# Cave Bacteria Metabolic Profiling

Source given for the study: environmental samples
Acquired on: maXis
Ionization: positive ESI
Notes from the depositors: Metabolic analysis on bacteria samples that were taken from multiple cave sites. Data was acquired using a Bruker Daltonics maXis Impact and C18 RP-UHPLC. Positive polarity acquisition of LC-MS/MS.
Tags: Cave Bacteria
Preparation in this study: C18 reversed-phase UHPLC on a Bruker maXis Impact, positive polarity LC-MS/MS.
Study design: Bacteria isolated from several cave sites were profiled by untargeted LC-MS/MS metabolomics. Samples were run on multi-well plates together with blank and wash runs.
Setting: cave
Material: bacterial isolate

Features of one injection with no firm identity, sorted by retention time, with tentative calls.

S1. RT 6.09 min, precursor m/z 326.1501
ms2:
  - [185.071, 10000, "C11H9N2O+"]
  - [167.060, 7114, "C11H7N2+"]
  - [280.145, 3757, "C17H18N3O+ (CH2O2 lost)"]
  - [186.075, 2515]
  - [213.065, 2268, "C12H9N2O2+"]
  - [168.065, 2163]
  - [262.133, 1926, "C17H16N3+ (CH2O2 + H2O lost)"]
  - [195.055, 1348, "C12H7N2O+"]
  - [95.086, 920, "C7H11+"]
  - [140.051, 920, "C10H6N+"]
  - [212.085, 844]
  - [326.152, 816, "precursor"]
  - [221.067, 740]
  - [267.069, 731]
  - [171.013, 721]
  - [281.146, 721]
  - [98.983, 693]
  - [145.062, 693, "C5H9N2O3+"]
  - [165.089, 693]
  - [144.923, 683]
  - [173.115, 683]
  - [201.111, 683]
  - [141.049, 674]
  - [285.141, 674]
  - [146.815, 655]
  - [101.949, 635]
  - [265.181, 635]
  - [266.138, 635]
What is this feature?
Ion C18H20N3O3+, likely [M+H]+ of C18H19N3O3; structure open.

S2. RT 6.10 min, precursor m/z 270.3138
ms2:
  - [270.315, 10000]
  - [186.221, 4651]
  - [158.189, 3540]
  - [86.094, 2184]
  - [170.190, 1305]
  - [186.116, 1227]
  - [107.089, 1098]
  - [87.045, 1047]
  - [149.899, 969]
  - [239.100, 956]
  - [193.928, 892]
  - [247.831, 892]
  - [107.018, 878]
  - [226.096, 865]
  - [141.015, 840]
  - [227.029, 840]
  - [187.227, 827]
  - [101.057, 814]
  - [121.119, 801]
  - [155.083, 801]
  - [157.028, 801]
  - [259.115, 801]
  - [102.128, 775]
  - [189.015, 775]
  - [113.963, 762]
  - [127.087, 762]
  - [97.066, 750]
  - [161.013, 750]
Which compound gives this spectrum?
Best ion formula, uncertain: C18H40N+.

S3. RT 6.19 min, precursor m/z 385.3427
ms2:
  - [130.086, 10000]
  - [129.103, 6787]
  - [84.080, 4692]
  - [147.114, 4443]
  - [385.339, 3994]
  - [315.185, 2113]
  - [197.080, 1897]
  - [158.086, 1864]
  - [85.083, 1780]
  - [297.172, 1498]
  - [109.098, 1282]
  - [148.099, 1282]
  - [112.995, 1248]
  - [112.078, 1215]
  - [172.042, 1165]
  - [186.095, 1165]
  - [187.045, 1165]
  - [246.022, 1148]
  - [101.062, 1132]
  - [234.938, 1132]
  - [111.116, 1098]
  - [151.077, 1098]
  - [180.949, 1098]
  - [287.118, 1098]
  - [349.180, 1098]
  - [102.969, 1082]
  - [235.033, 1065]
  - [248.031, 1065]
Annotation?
[M+H]+ of C22H44N2O3; a weak lead is Lys-C16:0, CCCCCCCCCCCCCCCC(=O)NC(CCCCN)C(=O)O or something close to it.

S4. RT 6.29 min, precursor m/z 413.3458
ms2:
  - [133.064, 10000, "C9H9O+"]
  - [413.347, 8647, "precursor"]
  - [158.091, 5605, "C6H12N3O2+"]
  - [175.118, 4583, "C6H15N4O2+"]
  - [396.323, 3047, "C22H42N3O3+ (NH3 lost)"]
  - [354.299, 2239, "C21H40NO3+ (CH5N3 lost)"]
  - [119.086, 1967, "C9H11+"]
  - [134.068, 1863]
  - [116.070, 1815, "C5H10NO2+"]
  - [112.086, 1769, "C5H10N3+"]
  - [117.072, 1731, "C9H9+"]
  - [135.079, 1589]
  - [310.308, 1429, "C20H40NO+"]
  - [354.167, 1421]
  - [129.101, 1100, "C6H13N2O+"]
  - [263.123, 1082]
  - [109.103, 1025]
  - [159.096, 959]
  - [256.264, 941, "C16H34NO+"]
  - [114.100, 931]
  - [211.097, 931]
  - [353.156, 903]
  - [130.055, 847]
  - [115.094, 800]
  - [215.064, 790]
  - [355.299, 771, "C20H39N2O3+ (C2H6N2 lost)"]
  - [98.990, 753]
  - [335.092, 743]
Best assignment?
Ion C22H45N4O3+, likely [M+H]+ of C22H44N4O3; structure open. Likely class: Carboxylic acids and derivatives.
Structure candidates for C22H44N4O3 [M+H]+, most likely first: C16:0 N-Acyl Arginine, CCCCCCCCCCCCCCCC(=O)NC(CCCN=C(N)N)C(=O)O (0.25); none of these (0.75)

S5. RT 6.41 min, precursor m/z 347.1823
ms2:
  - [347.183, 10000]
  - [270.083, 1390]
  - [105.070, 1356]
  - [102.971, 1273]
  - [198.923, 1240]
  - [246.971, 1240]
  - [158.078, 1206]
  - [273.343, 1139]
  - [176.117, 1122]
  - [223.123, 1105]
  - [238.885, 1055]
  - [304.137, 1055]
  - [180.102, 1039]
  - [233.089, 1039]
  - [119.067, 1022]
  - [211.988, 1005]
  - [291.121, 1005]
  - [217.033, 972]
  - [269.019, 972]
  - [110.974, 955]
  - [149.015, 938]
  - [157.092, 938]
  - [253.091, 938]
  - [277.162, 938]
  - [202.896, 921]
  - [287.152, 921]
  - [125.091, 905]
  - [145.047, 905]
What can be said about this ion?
Best ion formula, uncertain: C18H28NaO5+. This ion alone may not settle the call.

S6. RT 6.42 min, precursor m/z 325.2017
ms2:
  - [209.117, 10000, "C12H17O3+"]
  - [237.110, 2778, "C13H17O4+ (C5H12O lost)"]
  - [111.044, 2039, "C6H7O2+"]
  - [153.053, 1941, "C8H9O3+"]
  - [210.119, 1592]
  - [107.047, 1466]
  - [192.108, 1453]
  - [191.105, 1285, "C12H15O2+"]
  - [83.053, 1131]
  - [219.106, 1131]
  - [138.087, 1075]
  - [149.100, 1061]
  - [141.935, 1047]
  - [115.042, 1019]
  - [251.126, 1006, "C14H19O4+ (C4H10O lost)"]
  - [195.042, 978]
  - [133.931, 964]
  - [119.083, 950]
  - [215.099, 950]
  - [103.062, 936]
  - [153.124, 922]
  - [163.107, 922]
  - [266.193, 908]
  - [135.063, 894]
  - [205.965, 894]
  - [211.011, 894]
  - [276.997, 894]
  - [109.066, 880, "C7H9O+"]
Identity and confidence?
Best ion formula, uncertain: C18H29O5+.

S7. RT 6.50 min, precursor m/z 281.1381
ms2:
  - [149.023, 10000, "C8H5O3+"]
  - [150.024, 1534]
  - [133.063, 1383, "C9H9O+"]
  - [123.121, 1315]
  - [107.086, 1082, "C8H11+"]
  - [115.027, 1082]
  - [124.031, 1082]
  - [148.837, 1069]
  - [123.079, 986, "C8H11O+"]
  - [228.977, 986]
  - [101.058, 959, "C5H9O2+"]
  - [207.134, 959]
  - [166.972, 931]
  - [141.956, 918]
  - [151.028, 918]
  - [190.058, 918]
  - [188.104, 904]
  - [202.016, 904]
  - [86.100, 876]
  - [95.082, 876]
  - [132.957, 876]
  - [170.110, 876]
  - [195.067, 863, "C10H11O4+ (C5H10O lost)"]
  - [126.968, 850]
  - [213.083, 836]
  - [186.046, 822]
  - [122.033, 795]
  - [76.042, 781]
What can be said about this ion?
Best ion formula, uncertain: C15H21O5+.

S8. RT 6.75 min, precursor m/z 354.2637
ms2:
  - [182.117, 10000, "C10H16NO2+"]
  - [200.127, 8623, "C10H18NO3+"]
  - [312.251, 6509, "C18H34NO3+ (C2H2O lost)"]
  - [154.122, 5132, "C9H16NO+"]
  - [165.091, 3989, "C10H13O2+"]
  - [136.111, 2859, "C9H14N+"]
  - [109.098, 2494]
  - [137.097, 2347, "C9H13O+"]
  - [164.109, 2251]
  - [242.136, 2092, "C12H20NO4+"]
  - [224.127, 2080, "C12H18NO3+"]
  - [183.106, 1715]
  - [201.130, 1654]
  - [119.088, 1642, "C9H11+"]
  - [294.243, 1582, "C18H32NO2+ (C2H4O2 lost)"]
  - [147.078, 1387]
  - [313.253, 1119]
  - [86.096, 1071, "C5H12N+"]
  - [126.056, 1022, "C6H8NO2+"]
  - [224.025, 949]
  - [139.044, 937]
  - [162.161, 937]
  - [135.845, 900]
  - [144.008, 900]
  - [93.068, 888]
  - [117.072, 876, "C9H9+"]
  - [138.094, 876]
  - [294.327, 876]
Best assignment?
Ion C20H36NO4+, likely [M+H]+ of C20H35NO4; structure open.

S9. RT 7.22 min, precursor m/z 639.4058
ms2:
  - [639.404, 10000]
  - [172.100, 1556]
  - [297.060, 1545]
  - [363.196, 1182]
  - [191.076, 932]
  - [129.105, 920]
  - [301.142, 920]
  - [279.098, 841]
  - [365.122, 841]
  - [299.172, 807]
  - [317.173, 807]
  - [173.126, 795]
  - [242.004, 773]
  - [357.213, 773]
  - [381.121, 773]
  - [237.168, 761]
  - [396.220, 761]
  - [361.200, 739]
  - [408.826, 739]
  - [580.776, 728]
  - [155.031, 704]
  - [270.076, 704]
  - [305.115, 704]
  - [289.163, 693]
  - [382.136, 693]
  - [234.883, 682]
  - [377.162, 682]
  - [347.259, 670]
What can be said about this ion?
Best ion formula, uncertain: C33H60NaO10+. This ion alone may not settle the call.

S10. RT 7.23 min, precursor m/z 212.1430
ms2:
  - [120.080, 10000, "C8H10N+ (C7H8 lost)"]
  - [212.144, 2625, "precursor"]
  - [170.098, 1655, "C12H12N+ (C3H6 lost)"]
  - [135.105, 1482]
  - [98.059, 1418]
  - [169.089, 1277]
  - [93.055, 1229]
  - [121.083, 1104]
  - [130.084, 1001]
  - [153.067, 914]
  - [168.080, 843, "C12H10N+ (C3H8 lost)"]
  - [154.074, 756]
  - [116.067, 741]
  - [103.054, 733, "C8H7+"]
  - [171.098, 733]
  - [183.144, 677]
  - [86.059, 623]
  - [86.105, 623]
  - [109.078, 615]
  - [90.900, 607]
  - [151.999, 599]
  - [134.092, 575]
  - [106.070, 559]
  - [118.065, 552, "C8H8N+ (C7H10 lost)"]
  - [143.081, 544]
  - [92.048, 536, "C6H6N+"]
  - [169.988, 536]
  - [127.960, 528]
What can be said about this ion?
Ion C15H18N+, likely [M+H]+ of C15H17N; structure open.

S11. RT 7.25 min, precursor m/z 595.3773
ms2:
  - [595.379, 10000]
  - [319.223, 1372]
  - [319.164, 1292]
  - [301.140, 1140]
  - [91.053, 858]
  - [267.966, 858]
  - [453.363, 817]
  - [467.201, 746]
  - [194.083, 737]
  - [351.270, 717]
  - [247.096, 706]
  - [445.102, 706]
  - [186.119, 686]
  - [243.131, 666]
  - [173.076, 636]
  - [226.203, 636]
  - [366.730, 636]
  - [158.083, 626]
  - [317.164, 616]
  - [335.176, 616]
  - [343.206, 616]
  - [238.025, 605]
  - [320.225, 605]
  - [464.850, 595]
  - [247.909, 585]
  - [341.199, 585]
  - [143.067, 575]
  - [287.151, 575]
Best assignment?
Best ion formula, uncertain: C31H56NaO9+. This ion alone may not settle the call.

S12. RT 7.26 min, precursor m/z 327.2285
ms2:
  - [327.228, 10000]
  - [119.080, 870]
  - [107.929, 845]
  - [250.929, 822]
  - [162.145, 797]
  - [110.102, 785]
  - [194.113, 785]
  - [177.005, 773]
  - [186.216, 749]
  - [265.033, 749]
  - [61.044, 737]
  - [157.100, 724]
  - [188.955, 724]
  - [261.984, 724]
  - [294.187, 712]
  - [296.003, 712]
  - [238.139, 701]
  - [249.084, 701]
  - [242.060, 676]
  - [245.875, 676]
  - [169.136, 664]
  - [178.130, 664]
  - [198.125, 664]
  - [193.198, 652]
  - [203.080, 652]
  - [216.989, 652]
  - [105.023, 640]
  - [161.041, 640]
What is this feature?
Best ion formula, uncertain: C22H31O2+. A better scan would help confirm this.

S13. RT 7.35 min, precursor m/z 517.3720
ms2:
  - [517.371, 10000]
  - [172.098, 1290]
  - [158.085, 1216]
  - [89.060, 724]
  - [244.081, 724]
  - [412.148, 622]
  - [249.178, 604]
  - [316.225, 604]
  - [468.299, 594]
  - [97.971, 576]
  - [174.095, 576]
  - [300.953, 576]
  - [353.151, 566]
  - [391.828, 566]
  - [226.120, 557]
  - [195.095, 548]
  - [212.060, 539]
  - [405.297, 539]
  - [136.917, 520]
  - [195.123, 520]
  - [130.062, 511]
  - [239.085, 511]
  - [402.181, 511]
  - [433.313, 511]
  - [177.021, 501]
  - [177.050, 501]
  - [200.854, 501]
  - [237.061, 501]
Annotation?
Best ion formula, uncertain: C26H54NaO8+. This ion alone may not settle the call.

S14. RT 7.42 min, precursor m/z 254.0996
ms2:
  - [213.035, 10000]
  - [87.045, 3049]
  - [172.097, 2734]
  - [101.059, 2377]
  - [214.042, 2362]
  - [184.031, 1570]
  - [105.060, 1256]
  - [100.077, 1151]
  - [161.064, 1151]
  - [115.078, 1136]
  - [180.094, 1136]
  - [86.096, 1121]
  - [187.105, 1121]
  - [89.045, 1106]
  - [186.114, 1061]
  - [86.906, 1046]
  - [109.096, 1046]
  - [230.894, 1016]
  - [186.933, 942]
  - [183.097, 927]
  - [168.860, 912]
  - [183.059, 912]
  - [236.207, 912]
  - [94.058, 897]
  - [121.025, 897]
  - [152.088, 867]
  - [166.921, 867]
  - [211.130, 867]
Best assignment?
Fragments with one fitting formula: 87.045 C4H7O2+, 86.096 C5H12N+.

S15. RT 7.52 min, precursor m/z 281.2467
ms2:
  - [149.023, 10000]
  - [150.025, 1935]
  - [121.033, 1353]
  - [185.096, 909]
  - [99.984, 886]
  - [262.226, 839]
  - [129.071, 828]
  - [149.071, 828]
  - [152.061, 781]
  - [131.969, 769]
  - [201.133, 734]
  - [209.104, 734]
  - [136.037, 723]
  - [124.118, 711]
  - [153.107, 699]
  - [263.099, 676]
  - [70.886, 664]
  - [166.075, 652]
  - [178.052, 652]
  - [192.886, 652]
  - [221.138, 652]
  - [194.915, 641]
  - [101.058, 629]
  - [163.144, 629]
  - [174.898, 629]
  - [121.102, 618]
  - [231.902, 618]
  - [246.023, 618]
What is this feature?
Best ion formula, uncertain: C18H33O2+. A better scan would help confirm this. Some main peaks are unassigned, so the spectrum may be mixed.
